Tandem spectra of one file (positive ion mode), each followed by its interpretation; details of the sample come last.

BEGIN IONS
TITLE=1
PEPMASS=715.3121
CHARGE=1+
349.1537 100 C21H21N2O3+
715.3100 93 C42H43N4O7+ (precursor)
613.2798 22 C38H37N4O4+
435.1893 10
683.2834 8 C41H39N4O6+
587.2632 8 C36H35N4O4+
263.1179 7 C17H15N2O+
221.1075 5 C15H13N2+
237.1019 5 C15H13N2O+
209.1063 4
END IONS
Tentative composition C42H43N4O7+. Confidence 0.66. RT 6.7 min.
Candidates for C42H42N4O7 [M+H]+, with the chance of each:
0.09 COC(=O)C1=COC(C)C2Cn3ccc4c5ccccc5nc-4c3C(C3OC(C)C4C(=O)N5CCc6c([nH]c7ccccc67)C5CC4C3C(=O)OC)C12 (in silico)
0.04 COC(=O)C1=COC(C)C2Cn3ccc4c5ccccc5nc-4c3C(C3OC(C)C4CN5C=Cc6c([nH]c7cc(O)ccc67)C5CC4C3C(=O)OC)C12 (in silico)
0.87 something else

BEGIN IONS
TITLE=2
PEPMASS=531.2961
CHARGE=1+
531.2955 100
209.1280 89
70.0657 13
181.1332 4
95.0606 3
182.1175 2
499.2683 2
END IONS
Tentative formulas, best first: C31H39N4O4+ (score 0.15, explains 82%). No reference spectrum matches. RT 6.7 min.

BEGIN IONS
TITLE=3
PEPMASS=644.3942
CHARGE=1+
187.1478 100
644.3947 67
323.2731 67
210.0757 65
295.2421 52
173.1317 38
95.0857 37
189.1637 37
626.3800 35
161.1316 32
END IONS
Tentative formulas, best first: C40H54NO6+ (score 0.81, explains 82%). If C40H54NO6+: fragments: 323.2731 C24H35+, 295.2421 C22H31+, 210.0757 C10H12NO4+, 189.1637 C14H21+, 187.1478 C14H19+, 173.1317 C13H17+, 161.1316 C12H17+, 95.0857 C7H11+. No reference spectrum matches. RT 6.7 min.

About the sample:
Species: Phyla scaberrima
Mass spectrometer: Orbitrap Fusion
Study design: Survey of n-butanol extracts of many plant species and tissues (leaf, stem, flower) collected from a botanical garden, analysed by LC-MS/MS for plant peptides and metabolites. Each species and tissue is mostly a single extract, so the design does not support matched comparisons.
Setting: botanical garden, adult live plants
Material: stem
Study: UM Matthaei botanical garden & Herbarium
